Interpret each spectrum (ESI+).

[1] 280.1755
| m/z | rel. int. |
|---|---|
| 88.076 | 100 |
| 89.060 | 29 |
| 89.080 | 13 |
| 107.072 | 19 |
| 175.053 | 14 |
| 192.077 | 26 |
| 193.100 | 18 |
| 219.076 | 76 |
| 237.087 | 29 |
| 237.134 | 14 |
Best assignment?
Tentative composition C12H26NO6+. A better scan would help confirm this. Retention 1.9 min.

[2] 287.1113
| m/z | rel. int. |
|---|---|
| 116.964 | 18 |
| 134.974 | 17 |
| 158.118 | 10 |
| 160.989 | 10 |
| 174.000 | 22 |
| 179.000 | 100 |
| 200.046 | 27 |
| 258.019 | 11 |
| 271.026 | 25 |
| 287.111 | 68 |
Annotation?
Tentative composition C12H16N4NaO3+. This ion alone may not settle the call. Some main peaks are unassigned, so the spectrum may be mixed. Retention 1.9 min.

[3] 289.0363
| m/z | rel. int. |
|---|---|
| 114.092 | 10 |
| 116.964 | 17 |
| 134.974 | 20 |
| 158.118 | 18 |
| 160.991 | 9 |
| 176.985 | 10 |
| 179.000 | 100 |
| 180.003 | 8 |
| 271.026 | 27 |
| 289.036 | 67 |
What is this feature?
Reads as metal adduct ion. Retention 1.9 min.

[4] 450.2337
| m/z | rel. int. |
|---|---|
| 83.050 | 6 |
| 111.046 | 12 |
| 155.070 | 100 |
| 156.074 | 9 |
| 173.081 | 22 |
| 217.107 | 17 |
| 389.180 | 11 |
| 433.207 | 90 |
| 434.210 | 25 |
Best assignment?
[M+NH4]+ of C20H32O10, probably 1,4,7,14,17,20-hexaoxacyclohexacosane-8,13,21,26-tetrone, O=C1CCCCC(=O)OCCOCCOC(=O)CCCCC(=O)OCCOCCO1. Class: Carboxylic acids and derivatives. Retention 1.9 min.
Possible structures for C20H32O10 [M+NH4]+ (probability): 1,4,7,14,17,20-hexaoxacyclohexacosane-8,13,21,26-tetrone, O=C1CCCCC(=O)OCCOCCOC(=O)CCCCC(=O)OCCOCCO1 74%; not listed 26%
Peak formulas, by exact mass: m/z 433.207 C20H33O10+; m/z 389.180 C18H29O9+; m/z 217.107 C10H17O5+; m/z 173.081 C8H13O4+; m/z 83.050 C5H7O+

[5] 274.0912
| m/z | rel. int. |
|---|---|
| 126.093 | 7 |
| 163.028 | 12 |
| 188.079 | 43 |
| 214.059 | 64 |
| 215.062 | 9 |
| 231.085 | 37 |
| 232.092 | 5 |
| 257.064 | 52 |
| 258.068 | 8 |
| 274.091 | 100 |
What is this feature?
Tentative composition C10H13N5NaO3+. Retention 1.9 min.
Peak formulas, by exact mass: m/z 274.091 C10H13N5NaO3+ precursor; m/z 257.064 C10H10N4NaO3+; m/z 231.085 C9H12N4NaO2+; m/z 214.059 C9H9N3NaO2+; m/z 126.093 C7H12NO+

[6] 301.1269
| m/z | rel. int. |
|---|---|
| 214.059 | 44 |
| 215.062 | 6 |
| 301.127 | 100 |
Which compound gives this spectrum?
Likely formula C13H18N4O3 ([M+Na]+, ion C13H18N4NaO3+). This ion alone may not settle the call. Retention 2.0 min.
Peak formulas, by exact mass: m/z 301.127 C13H18N4NaO3+ precursor; m/z 214.059 C9H9N3NaO2+

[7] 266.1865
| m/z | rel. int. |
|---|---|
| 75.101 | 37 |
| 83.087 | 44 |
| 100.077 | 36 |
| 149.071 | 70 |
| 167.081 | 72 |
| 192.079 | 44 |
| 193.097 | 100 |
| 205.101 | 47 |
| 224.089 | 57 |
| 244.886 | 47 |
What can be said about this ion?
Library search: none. No formula scored well. Fragments with one fitting formula: 100.077 C5H10NO+, 83.087 C6H11+. Retention 2.0 min.

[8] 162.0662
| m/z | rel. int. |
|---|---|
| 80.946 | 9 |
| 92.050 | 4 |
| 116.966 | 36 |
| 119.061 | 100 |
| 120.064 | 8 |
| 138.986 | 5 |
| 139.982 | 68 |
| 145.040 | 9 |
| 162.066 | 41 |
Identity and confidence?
Likely formula C8H7N3O ([M+H]+, ion C8H8N3O+). Retention 2.0 min.

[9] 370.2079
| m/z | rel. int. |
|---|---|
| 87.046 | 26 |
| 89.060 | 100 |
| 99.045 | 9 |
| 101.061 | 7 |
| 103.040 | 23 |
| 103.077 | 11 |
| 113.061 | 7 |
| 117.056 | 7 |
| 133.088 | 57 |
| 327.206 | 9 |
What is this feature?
Tentative composition C15H32NO9+. Retention 2.0 min.
Peak formulas, by exact mass: m/z 117.056 C5H9O3+; m/z 113.061 C6H9O2+; m/z 103.077 C5H11O2+; m/z 103.040 C4H7O3+; m/z 101.061 C5H9O2+; m/z 99.045 C5H7O2+; m/z 89.060 C4H9O2+

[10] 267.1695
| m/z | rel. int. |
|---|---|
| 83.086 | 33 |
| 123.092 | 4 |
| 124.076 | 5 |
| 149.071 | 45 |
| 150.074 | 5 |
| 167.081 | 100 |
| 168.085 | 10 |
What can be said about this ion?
Tentative composition C14H23N2O3+. Retention 2.0 min.
Peak formulas, by exact mass: m/z 167.081 C8H11N2O2+; m/z 149.071 C8H9N2O+; m/z 124.076 C7H10NO+; m/z 123.092 C7H11N2+; m/z 83.086 C6H11+

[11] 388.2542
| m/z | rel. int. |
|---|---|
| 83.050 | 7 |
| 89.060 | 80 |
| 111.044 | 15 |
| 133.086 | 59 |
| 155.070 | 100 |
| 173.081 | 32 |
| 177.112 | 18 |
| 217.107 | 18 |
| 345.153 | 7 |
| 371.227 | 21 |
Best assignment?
[M+NH4]+ of C16H34O9; best candidate, uncertain: Octaethylene glycol, OCCOCCOCCOCCOCCOCCOCCOCCO. Class: Organooxygen compounds. Retention 2.0 min.
Possible structures for C16H34O9 [M+NH4]+ (probability): Octaethylene glycol, OCCOCCOCCOCCOCCOCCOCCOCCO 54%; not listed 46%
Peak formulas, by exact mass: m/z 371.227 C16H35O9+; m/z 177.112 C8H17O4+; m/z 173.081 C8H13O4+; m/z 111.044 C6H7O2+; m/z 89.060 C4H9O2+; m/z 83.050 C5H7O+

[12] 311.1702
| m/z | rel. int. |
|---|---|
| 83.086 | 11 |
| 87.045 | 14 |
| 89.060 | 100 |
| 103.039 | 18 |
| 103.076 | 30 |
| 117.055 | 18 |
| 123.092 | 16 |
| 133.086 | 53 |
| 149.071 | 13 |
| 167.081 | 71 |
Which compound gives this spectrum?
Tentative composition C13H27O8+. Retention 2.1 min.
Peak formulas, by exact mass: m/z 117.055 C5H9O3+; m/z 103.076 C5H11O2+; m/z 103.039 C4H7O3+; m/z 89.060 C4H9O2+; m/z 87.045 C4H7O2+; m/z 83.086 C6H11+

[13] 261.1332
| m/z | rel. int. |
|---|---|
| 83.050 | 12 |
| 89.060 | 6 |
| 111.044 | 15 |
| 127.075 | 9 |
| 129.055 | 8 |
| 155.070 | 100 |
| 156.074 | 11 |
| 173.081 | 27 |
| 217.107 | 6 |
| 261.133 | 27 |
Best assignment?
Reads as magnesium adduct ion (MgC12H19N3O2+). Retention 2.1 min.

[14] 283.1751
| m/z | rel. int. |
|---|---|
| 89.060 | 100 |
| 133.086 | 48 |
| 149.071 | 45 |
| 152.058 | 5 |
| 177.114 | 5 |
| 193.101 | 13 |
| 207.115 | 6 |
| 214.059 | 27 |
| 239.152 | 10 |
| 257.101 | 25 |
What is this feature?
[M+H]+ of C12H26O7; best candidate, uncertain: Hexaethylene glycol, OCCOCCOCCOCCOCCOCCO. Retention 2.1 min.
Possible structures for C12H26O7 [M+H]+ (probability): Hexaethylene glycol, OCCOCCOCCOCCOCCOCCO 63%; not listed 37%
Peak formulas, by exact mass: m/z 177.114 C8H17O4+; m/z 89.060 C4H9O2+

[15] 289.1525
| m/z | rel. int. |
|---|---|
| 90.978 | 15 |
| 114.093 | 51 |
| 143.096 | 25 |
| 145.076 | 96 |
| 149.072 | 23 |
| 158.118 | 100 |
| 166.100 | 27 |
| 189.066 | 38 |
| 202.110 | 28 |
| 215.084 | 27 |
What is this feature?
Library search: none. No formula scored well. Neutral losses: C6H10O4 to 143.096. Fragments with one fitting formula: 114.093 C6H12NO+. Retention 2.1 min.

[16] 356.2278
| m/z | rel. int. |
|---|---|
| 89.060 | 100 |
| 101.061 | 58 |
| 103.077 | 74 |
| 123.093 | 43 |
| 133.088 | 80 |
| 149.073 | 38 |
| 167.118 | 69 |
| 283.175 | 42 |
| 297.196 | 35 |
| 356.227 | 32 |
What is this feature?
Tentative composition C15H34NO8+. The call may need more than this one scan. Retention 2.1 min.
Peak formulas, by exact mass: m/z 356.227 C15H34NO8+ precursor; m/z 283.175 C12H27O7+; m/z 103.077 C5H11O2+; m/z 101.061 C5H9O2+; m/z 89.060 C4H9O2+

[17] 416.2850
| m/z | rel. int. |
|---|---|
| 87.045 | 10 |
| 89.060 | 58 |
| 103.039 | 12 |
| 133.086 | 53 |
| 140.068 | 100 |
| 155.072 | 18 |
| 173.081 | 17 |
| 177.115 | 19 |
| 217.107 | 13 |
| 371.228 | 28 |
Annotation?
Likely formula C18H38O9 ([M+NH4]+, ion C18H42NO9+). Class: Organooxygen compounds. A better scan would help confirm this. Retention 2.1 min.
Possible structures for C18H38O9 [M+NH4]+ (probability): 3,6,9,12,15,18,21,24-octaoxahexacosan-1-ol, CCOCCOCCOCCOCCOCCOCCOCCOCCO 30%; not listed 70%
Peak formulas, by exact mass: m/z 371.228 C16H35O9+; m/z 217.107 C10H17O5+; m/z 177.115 C11H15NO+•; m/z 173.081 C8H13O4+; m/z 103.039 C4H7O3+; m/z 89.060 C4H9O2+; m/z 87.045 C4H7O2+

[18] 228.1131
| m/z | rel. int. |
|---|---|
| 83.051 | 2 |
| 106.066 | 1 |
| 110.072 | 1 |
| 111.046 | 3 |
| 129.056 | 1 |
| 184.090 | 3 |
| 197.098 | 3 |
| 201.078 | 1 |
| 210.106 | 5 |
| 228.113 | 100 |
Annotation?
Tentative composition C13H14N3O+. A better scan would help confirm this. Retention 2.1 min.

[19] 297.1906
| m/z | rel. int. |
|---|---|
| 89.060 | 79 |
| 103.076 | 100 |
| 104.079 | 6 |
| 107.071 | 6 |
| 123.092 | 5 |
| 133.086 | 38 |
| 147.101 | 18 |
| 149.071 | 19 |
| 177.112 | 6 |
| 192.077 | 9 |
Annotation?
Tentatively hexaethylene glycol monomethyl ether, COCCOCCOCCOCCOCCOCCO or a related isomer (C13H28O7, [M+H]+). Class: Organooxygen compounds. Retention 2.1 min.
Possible structures for C13H28O7 [M+H]+ (probability): hexaethylene glycol monomethyl ether, COCCOCCOCCOCCOCCOCCO 45%; not listed 55%
Peak formulas, by exact mass: m/z 177.112 C8H17O4+; m/z 147.101 C7H15O3+; m/z 107.071 C4H11O3+; m/z 103.076 C5H11O2+; m/z 89.060 C4H9O2+

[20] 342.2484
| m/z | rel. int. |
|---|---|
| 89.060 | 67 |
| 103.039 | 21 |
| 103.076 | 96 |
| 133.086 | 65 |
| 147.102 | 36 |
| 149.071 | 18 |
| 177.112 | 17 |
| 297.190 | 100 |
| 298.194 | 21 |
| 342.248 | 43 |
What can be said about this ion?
Likely formula C15H32O7 ([M+NH4]+, ion C15H36NO7+). A better scan would help confirm this. Retention 2.1 min.
Peak formulas, by exact mass: m/z 342.248 C15H36NO7+ precursor; m/z 297.190 C13H29O7+; m/z 177.112 C8H17O4+; m/z 147.102 C7H15O3+; m/z 103.076 C5H11O2+; m/z 103.039 C4H7O3+; m/z 89.060 C4H9O2+

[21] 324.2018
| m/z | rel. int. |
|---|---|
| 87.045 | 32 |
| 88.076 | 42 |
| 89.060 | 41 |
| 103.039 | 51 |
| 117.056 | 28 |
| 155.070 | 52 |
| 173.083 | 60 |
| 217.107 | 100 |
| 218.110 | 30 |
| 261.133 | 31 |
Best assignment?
Ion formula C14H30NO7+; adduct and structure open. Retention 2.1 min.
Peak formulas, by exact mass: m/z 261.133 C12H21O6+; m/z 173.083 C11H11NO+•; m/z 103.039 C4H7O3+; m/z 89.060 C4H9O2+; m/z 87.045 C4H7O2+

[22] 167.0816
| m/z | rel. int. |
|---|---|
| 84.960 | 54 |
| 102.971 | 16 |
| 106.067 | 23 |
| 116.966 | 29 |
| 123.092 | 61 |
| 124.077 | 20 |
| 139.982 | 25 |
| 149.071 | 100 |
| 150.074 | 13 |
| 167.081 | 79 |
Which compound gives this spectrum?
Likely formula C8H10N2O2 ([M+H]+, ion C8H11N2O2+). A better scan would help confirm this. Retention 2.1 min.
Peak formulas, by exact mass: m/z 167.081 C8H11N2O2+ precursor; m/z 149.071 C8H9N2O+; m/z 123.092 C7H11N2+; m/z 106.067 C7H8N+

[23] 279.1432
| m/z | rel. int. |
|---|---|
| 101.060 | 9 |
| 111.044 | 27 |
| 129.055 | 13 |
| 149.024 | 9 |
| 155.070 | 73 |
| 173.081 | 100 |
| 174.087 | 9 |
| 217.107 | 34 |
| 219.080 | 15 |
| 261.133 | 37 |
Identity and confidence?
Tentatively O=C(CCCCC(=O)OCCOCCO)OCCO or a related isomer (C12H22O7, [M+H]+). Retention 2.1 min.
Possible structures for C12H22O7 [M+H]+ (probability): O=C(CCCCC(=O)OCCOCCO)OCCO 27%; 6-[2-[2-(2-hydroxyethoxy)ethoxy]ethoxy]-6-oxohexanoic acid, O=C(O)CCCCC(=O)OCCOCCOCCO 3%; not listed 70%
Peak formulas, by exact mass: m/z 261.133 C12H21O6+; m/z 217.107 C10H17O5+; m/z 173.081 C8H13O4+; m/z 149.024 C8H5O3+; m/z 129.055 C6H9O3+; m/z 111.044 C6H7O2+; m/z 101.060 C5H9O2+

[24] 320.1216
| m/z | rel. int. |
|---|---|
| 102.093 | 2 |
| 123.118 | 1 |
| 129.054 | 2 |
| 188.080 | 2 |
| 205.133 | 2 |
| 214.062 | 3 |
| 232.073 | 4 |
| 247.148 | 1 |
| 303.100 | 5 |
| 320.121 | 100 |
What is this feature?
Likely formula C13H19N3O5 ([M+Na]+, ion C13H19N3NaO5+). Retention 2.1 min.
Peak formulas, by exact mass: m/z 320.121 C13H19N3NaO5+ precursor; m/z 232.073 C11H10N3O3+; m/z 214.062 C11H8N3O2+; m/z 188.080 C8H11N3NaO+; m/z 123.118 C9H15+

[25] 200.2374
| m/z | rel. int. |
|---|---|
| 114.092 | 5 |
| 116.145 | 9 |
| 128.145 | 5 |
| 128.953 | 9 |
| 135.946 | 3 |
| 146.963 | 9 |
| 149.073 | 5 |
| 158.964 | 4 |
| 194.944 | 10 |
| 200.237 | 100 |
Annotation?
Tentative composition C13H30N+. A better scan would help confirm this. Retention 2.2 min.

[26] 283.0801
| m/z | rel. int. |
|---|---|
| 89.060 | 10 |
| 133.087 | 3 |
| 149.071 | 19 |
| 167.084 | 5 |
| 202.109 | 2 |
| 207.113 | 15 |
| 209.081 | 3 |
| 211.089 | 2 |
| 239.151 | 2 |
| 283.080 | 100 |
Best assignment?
Tentative composition C12H12N4NaO3+. This ion alone may not settle the call. Retention 2.2 min.
Peak formulas, by exact mass: m/z 283.080 C12H12N4NaO3+ precursor; m/z 209.081 C10H10N4Na+; m/z 149.071 C8H9N2O+

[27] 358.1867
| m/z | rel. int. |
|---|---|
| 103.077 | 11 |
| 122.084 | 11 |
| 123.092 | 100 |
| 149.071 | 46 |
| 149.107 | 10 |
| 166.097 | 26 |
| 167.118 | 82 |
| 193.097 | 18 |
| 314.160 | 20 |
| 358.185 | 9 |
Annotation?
Likely formula C18H23N5O3 ([M+H]+, ion C18H24N5O3+). Retention 2.2 min.
Peak formulas, by exact mass: m/z 358.185 C18H24N5O3+ precursor; m/z 314.160 C16H20N5O2+; m/z 193.097 C10H13N2O2+; m/z 167.118 C9H15N2O+; m/z 166.097 C8H12N3O+; m/z 149.107 C9H13N2+; m/z 149.071 C8H9N2O+; m/z 123.092 C7H11N2+; m/z 122.084 C7H10N2+•; m/z 103.077 C5H11O2+

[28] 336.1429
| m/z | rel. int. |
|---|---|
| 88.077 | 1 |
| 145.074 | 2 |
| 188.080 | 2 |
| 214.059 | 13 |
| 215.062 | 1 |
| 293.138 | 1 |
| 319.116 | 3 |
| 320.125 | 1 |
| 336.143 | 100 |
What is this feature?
Likely formula C16H19N5O2 ([M+Na]+, ion C16H19N5NaO2+). Retention 2.2 min.
Peak formulas, by exact mass: m/z 336.143 C16H19N5NaO2+ precursor; m/z 319.116 C16H16N4NaO2+; m/z 293.138 C15H18N4NaO+; m/z 214.059 C9H9N3NaO2+; m/z 188.080 C8H11N3NaO+; m/z 145.074 C7H10N2Na+; m/z 88.077 C4H10NO+

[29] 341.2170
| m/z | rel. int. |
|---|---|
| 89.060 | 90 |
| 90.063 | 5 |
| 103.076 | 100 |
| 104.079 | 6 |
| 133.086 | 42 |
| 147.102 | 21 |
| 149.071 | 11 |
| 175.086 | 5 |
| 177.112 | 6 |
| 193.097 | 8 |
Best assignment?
Tentatively COCCOCCOCCOCCOCCOCCOCCO or a related isomer (C15H32O8, [M+H]+). Retention 2.2 min.
Possible structures for C15H32O8 [M+H]+ (probability): COCCOCCOCCOCCOCCOCCOCCO 40%; not listed 60%
Peak formulas, by exact mass: m/z 177.112 C8H17O4+; m/z 147.102 C7H15O3+; m/z 103.076 C5H11O2+; m/z 89.060 C4H9O2+

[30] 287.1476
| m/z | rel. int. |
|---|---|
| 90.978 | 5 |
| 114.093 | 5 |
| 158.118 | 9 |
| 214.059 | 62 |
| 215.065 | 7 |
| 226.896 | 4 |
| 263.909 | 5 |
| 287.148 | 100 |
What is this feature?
Tentative composition C13H20N4NaO2+. This ion alone may not settle the call. Retention 2.2 min.
Peak formulas, by exact mass: m/z 287.148 C13H20N4NaO2+ precursor; m/z 214.059 C9H9N3NaO2+; m/z 158.118 C8H16NO2+; m/z 114.093 C6H12NO+; m/z 90.978 C3NaO2+

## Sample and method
Sample origin: Homo sapiens
Instrument: Q Exactive
Preparation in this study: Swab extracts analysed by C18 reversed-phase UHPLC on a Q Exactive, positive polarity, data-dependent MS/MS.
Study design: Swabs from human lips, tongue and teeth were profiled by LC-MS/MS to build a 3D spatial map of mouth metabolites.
Material: mouth swab
Method: C18 RP-UHPLC, Q Exactive, positive mode
Data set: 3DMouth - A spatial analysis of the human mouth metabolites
